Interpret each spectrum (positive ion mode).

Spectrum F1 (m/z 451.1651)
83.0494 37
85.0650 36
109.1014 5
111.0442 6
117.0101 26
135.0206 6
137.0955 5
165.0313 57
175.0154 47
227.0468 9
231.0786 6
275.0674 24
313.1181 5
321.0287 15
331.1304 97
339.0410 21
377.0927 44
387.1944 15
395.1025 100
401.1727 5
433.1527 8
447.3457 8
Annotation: Tentative composition C19H33O8P2+. Elutes at 8.0 min.
Annotated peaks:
- 83.0494 C5H7O+
- 85.0650 C5H9O+
- 109.1014 C8H13+
- 111.0442 C6H7O2+
- 135.0206 C4H8O3P+
- 137.0955 C9H13O+
- 165.0313 C5H10O4P+
- 175.0154 C6H8O4P+
- 227.0468 C10H12O4P+
- 231.0786 C10H16O4P+
- 321.0287 C11H15O7P2+
- 339.0410 C11H17O8P2+
- 377.0927 C15H23O7P2+ loss of C4H10O
- 395.1025 C15H25O8P2+ loss of C4H8
- 433.1527 C19H31O7P2+ loss of H2O

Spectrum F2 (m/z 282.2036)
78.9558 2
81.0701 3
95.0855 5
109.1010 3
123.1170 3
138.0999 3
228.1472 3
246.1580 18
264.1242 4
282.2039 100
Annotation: The ion is C14H29NNaO3+. This ion alone may not settle the call. Elutes at 8.3 min.

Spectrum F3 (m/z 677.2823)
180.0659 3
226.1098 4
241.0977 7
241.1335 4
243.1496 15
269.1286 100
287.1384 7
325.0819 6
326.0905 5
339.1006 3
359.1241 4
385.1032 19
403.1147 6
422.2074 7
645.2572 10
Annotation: Tentative composition C35H41N4O10+. This ion alone may not settle the call. Elutes at 8.5 min.
Annotated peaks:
- 241.0977 C14H13N2O2+
- 241.1335 C15H17N2O+
- 243.1496 C15H19N2O+
- 269.1286 C16H17N2O2+
- 287.1384 C16H19N2O3+
- 325.0819 C17H13N2O5+
- 359.1241 C18H19N2O6+
- 385.1032 C19H17N2O7+
- 403.1147 C19H19N2O8+
- 422.2074 C24H28N3O4+
- 645.2572 C34H37N4O9+ loss of CH4O

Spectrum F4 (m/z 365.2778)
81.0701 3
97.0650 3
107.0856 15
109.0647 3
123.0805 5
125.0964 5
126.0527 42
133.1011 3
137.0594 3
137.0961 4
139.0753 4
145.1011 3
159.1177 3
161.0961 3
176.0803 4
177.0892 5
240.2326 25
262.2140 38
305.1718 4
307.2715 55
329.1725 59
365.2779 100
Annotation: Tentative composition C19H38N2NaO3+. The call may need more than this one scan. Elutes at 8.6 min.
Annotated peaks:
- 81.0701 C6H9+
- 97.0650 C6H9O+
- 107.0856 C8H11+
- 109.0647 C7H9O+
- 123.0805 C8H11O+
- 125.0964 C8H13O+
- 126.0527 C4H9NNaO2+
- 133.1011 C10H13+
- 137.0594 C8H9O2+
- 137.0961 C9H13O+
- 139.0753 C8H11O2+
- 145.1011 C11H13+
- 159.1177 C12H15+
- 161.0961 C11H13O+
- 177.0892 C9H14NaO2+
- 240.2326 C15H30NO+
- 262.2140 C15H29NNaO+
- 307.2715 C17H36N2NaO+ loss of C2H2O2
- 365.2779 C19H38N2NaO3+ precursor

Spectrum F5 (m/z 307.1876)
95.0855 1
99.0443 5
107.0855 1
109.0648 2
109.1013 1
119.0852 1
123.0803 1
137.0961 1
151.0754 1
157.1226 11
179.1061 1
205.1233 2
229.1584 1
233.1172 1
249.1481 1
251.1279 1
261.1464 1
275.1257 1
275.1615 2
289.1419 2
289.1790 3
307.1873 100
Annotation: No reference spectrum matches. Tentative formulas, best first: C16H28NaO4+ 0.12. Mass differences fit CH4O to 275.1615, C2H6O to 261.1464. By mass alone: 157.1226 C9H17O2+, 137.0961 C9H13O+, 109.1013 C8H13+, 109.0648 C7H9O+, 107.0855 C8H11+, 99.0443 C5H7O2+, 95.0855 C7H11+. Elutes at 8.0 min.

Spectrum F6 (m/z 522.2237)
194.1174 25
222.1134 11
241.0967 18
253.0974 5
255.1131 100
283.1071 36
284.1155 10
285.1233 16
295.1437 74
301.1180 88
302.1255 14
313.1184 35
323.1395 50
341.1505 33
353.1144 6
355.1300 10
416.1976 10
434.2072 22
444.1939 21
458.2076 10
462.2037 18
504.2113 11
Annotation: Likely formula C28H31N3O7 ([M+H]+, ion C28H32N3O7+). A better scan would help confirm this. Elutes at 8.1 min.
Annotated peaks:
- 194.1174 C11H16NO2+
- 222.1134 C12H16NO3+
- 241.0967 C14H13N2O2+
- 253.0974 C15H13N2O2+
- 255.1131 C15H15N2O2+
- 283.1071 C16H15N2O3+
- 285.1233 C16H17N2O3+
- 295.1437 C18H19N2O2+
- 301.1180 C16H17N2O4+
- 302.1255 C16H18N2O4+•
- 313.1184 C17H17N2O4+
- 323.1395 C19H19N2O3+
- 341.1505 C19H21N2O4+
- 353.1144 C19H17N2O5+
- 355.1300 C19H19N2O5+
- 416.1976 C25H26N3O3+
- 434.2072 C25H28N3O4+ loss of C3H4O3
- 458.2076 C27H28N3O4+ loss of CH2O2 + H2O
- 462.2037 C26H28N3O5+ loss of C2H4O2

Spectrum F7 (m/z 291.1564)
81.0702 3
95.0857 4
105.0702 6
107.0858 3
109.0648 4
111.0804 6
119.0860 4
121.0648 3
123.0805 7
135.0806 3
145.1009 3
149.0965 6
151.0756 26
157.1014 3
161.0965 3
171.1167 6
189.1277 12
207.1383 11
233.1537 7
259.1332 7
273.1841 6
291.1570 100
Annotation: Likely formula C15H24O4 ([M+Na]+, ion C15H24NaO4+). Elutes at 8.7 min.
Annotated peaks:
- 81.0702 C6H9+
- 95.0857 C7H11+
- 105.0702 C8H9+
- 107.0858 C8H11+
- 109.0648 C7H9O+
- 111.0804 C7H11O+
- 119.0860 C9H11+
- 121.0648 C8H9O+
- 123.0805 C8H11O+
- 135.0806 C9H11O+
- 145.1009 C11H13+
- 149.0965 C10H13O+
- 151.0756 C9H11O2+
- 157.1014 C12H13+
- 161.0965 C11H13O+
- 171.1167 C13H15+
- 189.1277 C13H17O+
- 207.1383 C13H19O2+ loss of C2H5NaO2
- 233.1537 C15H21O2+ loss of H3NaO2
- 291.1570 C15H24NaO4+ precursor

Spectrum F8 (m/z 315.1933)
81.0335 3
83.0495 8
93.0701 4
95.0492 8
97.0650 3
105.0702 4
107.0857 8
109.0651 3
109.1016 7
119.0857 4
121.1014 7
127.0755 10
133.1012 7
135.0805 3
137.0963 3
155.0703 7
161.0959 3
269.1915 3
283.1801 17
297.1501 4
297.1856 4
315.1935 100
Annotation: The ion is C18H28NaO3+. This ion alone may not settle the call. Elutes at 8.2 min.
Annotated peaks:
- 81.0335 C5H5O+
- 83.0495 C5H7O+
- 93.0701 C7H9+
- 95.0492 C6H7O+
- 97.0650 C6H9O+
- 105.0702 C8H9+
- 107.0857 C8H11+
- 109.0651 C7H9O+
- 109.1016 C8H13+
- 119.0857 C9H11+
- 121.1014 C9H13+
- 127.0755 C7H11O2+
- 133.1012 C10H13+
- 135.0805 C9H11O+
- 137.0963 C9H13O+
- 155.0703 C8H11O3+
- 161.0959 C11H13O+
- 315.1935 C18H28NaO3+ precursor

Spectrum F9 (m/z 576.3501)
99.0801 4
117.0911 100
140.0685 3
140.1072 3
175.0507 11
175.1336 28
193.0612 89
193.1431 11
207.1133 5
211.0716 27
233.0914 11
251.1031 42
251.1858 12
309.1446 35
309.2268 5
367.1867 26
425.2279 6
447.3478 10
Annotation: Likely formula C27H46N2O10 ([M+NH4]+, ion C27H50N3O10+). This ion alone may not settle the call. Elutes at 8.0 min.
Annotated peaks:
- 117.0911 C6H13O2+
- 175.0507 C9H7N2O2+
- 175.1336 C9H19O3+
- 193.0612 C9H9N2O3+
- 193.1431 C9H21O4+
- 207.1133 C11H15N2O2+
- 211.0716 C9H11N2O4+
- 233.0914 C12H13N2O3+
- 251.1031 C12H15N2O4+
- 251.1858 C12H27O5+
- 309.1446 C15H21N2O5+
- 309.2268 C15H33O6+
- 447.3478 C26H45N3O3+•

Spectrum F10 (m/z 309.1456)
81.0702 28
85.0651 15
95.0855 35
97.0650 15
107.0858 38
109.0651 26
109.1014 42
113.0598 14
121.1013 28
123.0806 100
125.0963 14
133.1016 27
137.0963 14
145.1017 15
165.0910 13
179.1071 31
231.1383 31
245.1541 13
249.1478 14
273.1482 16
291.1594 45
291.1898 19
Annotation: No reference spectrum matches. Formula: undetermined. By mass alone: 145.1017 C11H13+, 137.0963 C9H13O+, 133.1016 C10H13+, 125.0963 C8H13O+, 123.0806 C8H11O+, 121.1013 C9H13+, 113.0598 C6H9O2+, 109.1014 C8H13+, 109.0651 C7H9O+, 107.0858 C8H11+, 97.0650 C6H9O+, 95.0855 C7H11+, 85.0651 C5H9O+, 81.0702 C6H9+. Elutes at 8.1 min.

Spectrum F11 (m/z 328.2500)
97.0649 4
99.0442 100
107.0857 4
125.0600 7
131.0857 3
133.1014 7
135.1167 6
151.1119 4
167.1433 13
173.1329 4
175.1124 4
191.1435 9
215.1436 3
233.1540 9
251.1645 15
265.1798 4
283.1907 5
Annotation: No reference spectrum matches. Formula: undetermined. By mass alone: 167.1433 C11H19O+, 135.1167 C10H15+, 125.0600 C7H9O2+, 99.0442 C5H7O2+. Elutes at 8.2 min.

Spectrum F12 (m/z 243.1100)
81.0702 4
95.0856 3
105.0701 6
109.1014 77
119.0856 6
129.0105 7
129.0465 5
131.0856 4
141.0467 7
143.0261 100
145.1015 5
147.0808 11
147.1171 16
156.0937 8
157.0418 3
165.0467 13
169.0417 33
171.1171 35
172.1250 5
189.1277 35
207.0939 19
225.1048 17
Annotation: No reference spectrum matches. Formula: undetermined. By mass alone: 147.1171 C11H15+, 145.1015 C11H13+, 119.0856 C9H11+, 109.1014 C8H13+, 105.0701 C8H9+. Elutes at 8.2 min.

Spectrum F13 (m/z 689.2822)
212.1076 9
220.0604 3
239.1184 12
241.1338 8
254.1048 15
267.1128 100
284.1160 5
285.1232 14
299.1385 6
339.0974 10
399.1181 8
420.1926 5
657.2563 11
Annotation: Tentative composition C36H41N4O10+. Elutes at 8.6 min.
Annotated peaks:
- 212.1076 C14H14NO+
- 239.1184 C15H15N2O+
- 241.1338 C15H17N2O+
- 254.1048 C15H14N2O2+•
- 267.1128 C16H15N2O2+
- 285.1232 C16H17N2O3+
- 299.1385 C17H19N2O3+
- 339.0974 C18H15N2O5+
- 399.1181 C20H19N2O7+
- 420.1926 C24H26N3O4+
- 657.2563 C35H37N4O9+ loss of CH4O

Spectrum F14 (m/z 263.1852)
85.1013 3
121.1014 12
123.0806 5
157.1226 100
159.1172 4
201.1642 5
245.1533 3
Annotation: [M+H]+ of C13H26O5; best candidate, uncertain: 2-[2-(2-hydroxyethoxy)ethoxy]ethyl heptanoate, CCCCCCC(=O)OCCOCCOCCO. Elutes at 8.1 min.
Annotated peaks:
- 121.1014 C9H13+
- 123.0806 C8H11O+
- 157.1226 C9H17O2+
- 159.1172 C12H15+
Possible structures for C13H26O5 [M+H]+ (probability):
- 2-[2-(2-hydroxyethoxy)ethoxy]ethyl heptanoate, CCCCCCC(=O)OCCOCCOCCO 0.67
- none of these 0.33

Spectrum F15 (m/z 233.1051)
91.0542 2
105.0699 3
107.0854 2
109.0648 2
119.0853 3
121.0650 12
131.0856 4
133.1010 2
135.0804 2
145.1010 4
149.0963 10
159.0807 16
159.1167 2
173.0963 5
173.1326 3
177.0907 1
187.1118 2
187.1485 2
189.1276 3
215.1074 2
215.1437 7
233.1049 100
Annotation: Tentative composition C14H14N2Na+. This ion alone may not settle the call. Elutes at 8.2 min.

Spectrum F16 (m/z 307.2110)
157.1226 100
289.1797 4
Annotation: Likely 2-[2-[2-(2-hydroxyethoxy)ethoxy]ethoxy]ethyl heptanoate, CCCCCCC(=O)OCCOCCOCCOCCO (C15H30O6, [M+H]+). Elutes at 8.2 min.
Annotated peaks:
- 157.1226 C9H17O2+ (*CCOC(=O)CCCCCC)
Possible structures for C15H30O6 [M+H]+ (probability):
- 2-[2-[2-(2-hydroxyethoxy)ethoxy]ethoxy]ethyl heptanoate, CCCCCCC(=O)OCCOCCOCCOCCO 0.76
- none of these 0.24

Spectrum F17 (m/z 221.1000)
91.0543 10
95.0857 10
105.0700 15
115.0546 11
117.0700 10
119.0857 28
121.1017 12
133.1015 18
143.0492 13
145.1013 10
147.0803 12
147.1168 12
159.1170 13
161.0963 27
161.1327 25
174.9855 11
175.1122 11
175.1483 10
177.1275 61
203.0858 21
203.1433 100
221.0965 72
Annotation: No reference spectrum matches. Formula: undetermined. By mass alone: 161.1327 C12H17+, 159.1170 C12H15+, 147.1168 C11H15+, 145.1013 C11H13+, 133.1015 C10H13+, 121.1017 C9H13+, 119.0857 C9H11+, 117.0700 C9H9+, 115.0546 C9H7+, 105.0700 C8H9+, 95.0857 C7H11+, 91.0543 C7H7+. Elutes at 7.9 min.

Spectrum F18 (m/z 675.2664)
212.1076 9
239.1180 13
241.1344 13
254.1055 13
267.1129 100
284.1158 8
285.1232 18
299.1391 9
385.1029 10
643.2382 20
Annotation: Likely formula C35H38N4O10 ([M+H]+, ion C35H39N4O10+). Elutes at 7.9 min.
Annotated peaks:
- 212.1076 C14H14NO+
- 239.1180 C15H15N2O+
- 241.1344 C15H17N2O+
- 254.1055 C15H14N2O2+•
- 267.1129 C16H15N2O2+
- 285.1232 C16H17N2O3+
- 299.1391 C17H19N2O3+
- 385.1029 C19H17N2O7+
- 643.2382 C34H35N4O9+ loss of CH4O

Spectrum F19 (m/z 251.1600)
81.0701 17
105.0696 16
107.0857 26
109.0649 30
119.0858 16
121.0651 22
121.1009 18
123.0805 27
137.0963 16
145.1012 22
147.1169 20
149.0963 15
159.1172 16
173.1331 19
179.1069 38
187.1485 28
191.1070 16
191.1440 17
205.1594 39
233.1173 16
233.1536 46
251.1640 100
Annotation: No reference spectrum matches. Formula: undetermined. By mass alone: 173.1331 C13H17+, 81.0701 C6H9+. Elutes at 8.1 min.

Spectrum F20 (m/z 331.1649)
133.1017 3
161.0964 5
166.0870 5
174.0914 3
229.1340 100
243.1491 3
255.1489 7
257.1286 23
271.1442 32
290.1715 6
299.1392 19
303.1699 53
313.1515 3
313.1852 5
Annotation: Likely formula C18H22N2O4 ([M+H]+, ion C18H23N2O4+). Elutes at 8.7 min.
Annotated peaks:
- 161.0964 C11H13O+
- 166.0870 C9H12NO2+
- 229.1340 C14H17N2O+
- 255.1489 C16H19N2O+ loss of C2H4O3
- 257.1286 C15H17N2O2+ loss of C3H6O2
- 271.1442 C16H19N2O2+ loss of C2H4O2
- 299.1392 C17H19N2O3+ loss of CH4O
- 303.1699 C17H23N2O3+ loss of CO
Possible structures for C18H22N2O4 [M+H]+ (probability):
- CCC1=C(C)C(=O)NC1=Cc1[nH]c(C=O)c(CCC(=O)OC)c1C 0.30
- CCC1=C(C)C(=Cc2[nH]c(C=O)c(CCC(=O)OC)c2C)NC1=O 0.05
- none of these 0.65

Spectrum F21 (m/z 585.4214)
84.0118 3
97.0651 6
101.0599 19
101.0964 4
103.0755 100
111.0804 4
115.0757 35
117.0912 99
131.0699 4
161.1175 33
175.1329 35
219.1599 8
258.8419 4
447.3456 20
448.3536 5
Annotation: Likely formula C29H60O11 ([M+H]+, ion C29H61O11+). Elutes at 8.4 min.
Annotated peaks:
- 97.0651 C6H9O+
- 101.0599 C5H9O2+
- 103.0755 C5H11O2+
- 111.0804 C7H11O+
- 115.0757 C6H11O2+
- 117.0912 C6H13O2+
- 131.0699 C6H11O3+
- 161.1175 C8H17O3+
- 175.1329 C9H19O3+
- 219.1599 C11H23O4+
Possible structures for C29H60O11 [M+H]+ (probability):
- CCOCC(O)COC(C)COC(C)COC(C)COC(C)COC(C)COC(C)COC(C)COC(C)CO 0.16
- CC(O)COC(C)COC(C)COC(C)COC(C)COC(C)COC(C)COC(C)COC(C)COCCO (in silico) 0.09
- CC(CO)OCC(C)OCC(C)OCC(C)OCC(C)OCC(C)OCC(C)OCC(C)OCC(C)OCCO (in silico) 0.03
- none of these 0.72

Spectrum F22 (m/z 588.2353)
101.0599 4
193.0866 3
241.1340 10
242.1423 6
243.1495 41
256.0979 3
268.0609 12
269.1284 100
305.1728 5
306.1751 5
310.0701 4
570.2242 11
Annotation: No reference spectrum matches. Tentative formulas, best first: C32H34N3O8+ 0.25. Mass differences fit H2O to 570.2242. Elutes at 8.2 min.

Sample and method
Source: Pseudo-nitzschia delicatissima
MS platform: Q-Exactive
Study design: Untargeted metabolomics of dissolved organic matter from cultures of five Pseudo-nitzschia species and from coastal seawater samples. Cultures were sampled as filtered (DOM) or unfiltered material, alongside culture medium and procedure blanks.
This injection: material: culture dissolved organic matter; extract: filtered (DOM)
Dataset: Pseudonitzschia Metabolomes
Accession: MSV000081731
